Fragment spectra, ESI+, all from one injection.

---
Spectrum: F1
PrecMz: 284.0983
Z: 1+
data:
- [153.0409, 1465, "C5H5N4O2+"]
- [152.0568, 10000]
- [135.0307, 608, "C5H3N4O+"]
- [121.9127, 663]
- [121.8887, 629]
- [121.8705, 731]
- [110.0352, 414, "C4H4N3O+"]
- [78.0225, 783]
- [78.0101, 599]
- [78.0000, 692]
Ion C10H14N5O5+, likely [M+H]+ of C10H13N5O5; structure open. This scan alone may not settle the call. Estimated probability 0.77. Eluted at 540 s.
Chance of each structure for C10H13N5O5 [M+H]+: Guanosine, Nc1nc2c(ncn2C2OC(CO)C(O)C2O)c(=O)[nH]1, p=35%; Crotonoside, Nc1nc(O)nc2c1ncn2C1OC(CO)C(O)C1O, p=4%; other, p=61%

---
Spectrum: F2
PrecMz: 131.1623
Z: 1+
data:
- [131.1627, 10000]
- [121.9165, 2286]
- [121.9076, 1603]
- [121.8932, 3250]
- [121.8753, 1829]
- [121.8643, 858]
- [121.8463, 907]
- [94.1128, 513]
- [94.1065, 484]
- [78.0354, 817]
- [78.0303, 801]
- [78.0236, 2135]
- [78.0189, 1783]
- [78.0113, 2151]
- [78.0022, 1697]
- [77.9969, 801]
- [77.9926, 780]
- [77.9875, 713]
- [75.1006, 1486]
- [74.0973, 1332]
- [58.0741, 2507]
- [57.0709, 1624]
Ion formula probably C8H20N+. The selected precursor is its M+1 isotope peak. Eluted at 543 s.

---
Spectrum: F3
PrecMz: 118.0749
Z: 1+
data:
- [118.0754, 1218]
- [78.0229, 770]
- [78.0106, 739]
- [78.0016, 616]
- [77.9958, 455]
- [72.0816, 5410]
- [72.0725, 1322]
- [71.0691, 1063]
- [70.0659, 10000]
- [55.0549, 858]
Formula: undetermined. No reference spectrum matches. The spectrum may be mixed. Eluted at 552 s.

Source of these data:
Species: Mus musculus
Acquired on: Thermo Q Exactive HF hybrid Orbitrap
This injection: material: cultured cells; treatment: DON (6-diazo-5-oxo-L-norleucine); chromatography: HILIC; SeQuant ZIC- pHILIC (150 x 2.1mm, 5um)
Data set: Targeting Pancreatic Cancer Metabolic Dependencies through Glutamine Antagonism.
